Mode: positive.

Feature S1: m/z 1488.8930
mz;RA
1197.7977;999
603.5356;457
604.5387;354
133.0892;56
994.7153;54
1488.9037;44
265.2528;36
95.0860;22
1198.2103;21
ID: Tentatively CCCCCCCCC=CCCCCCCCCCCCCCC(=O)NC(COC1OC(CO)C(OC2OC(CO)C(OC3OC(COC4(C(=O)O)CC(O)C(NC(C)=O)C(C(O)C(O)CO)O4)C(O)C(O)C3NC(C)=O)C(O)C2O)C(O)C1O)C(O)C=CCCCCCCCCCCCCC or a related isomer (C73H131N3O26, [M+Na]+). Another ion of the same compound would help confirm this. Confidence 0.52. Elutes at 590 s. Energy setting: 25.
Assigned peaks: 994.7153 C49H101N3NaO15+; 1197.7977 C58H117O24+; 1488.9037 precursor

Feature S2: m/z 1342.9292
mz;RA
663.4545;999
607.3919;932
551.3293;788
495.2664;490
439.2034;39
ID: The ion is C84H130NO8P2+. Another ion of the same compound would help confirm this. Some main peaks are unassigned, so the spectrum may be mixed. Elutes at 591 s. Energy setting: 25.

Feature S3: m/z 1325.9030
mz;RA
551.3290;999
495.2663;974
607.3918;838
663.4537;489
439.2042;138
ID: The ion is C84H127O8P2+. Another ion of the same compound would help confirm this. Some main peaks are unassigned, so the spectrum may be mixed. Elutes at 591 s. Energy setting: 25.

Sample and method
Source: Homo sapiens
Instrument: Thermo Q Exactive Orbitrap
Sample: a blank or control run
This injection: strain: RCC4; material: renal cancer cells; genotype: control shRNA (shNC); extract: methanol-chloroform lipid extraction; medium: DMEM with 10% fetal bovine serum; method: positive ion mode
Study: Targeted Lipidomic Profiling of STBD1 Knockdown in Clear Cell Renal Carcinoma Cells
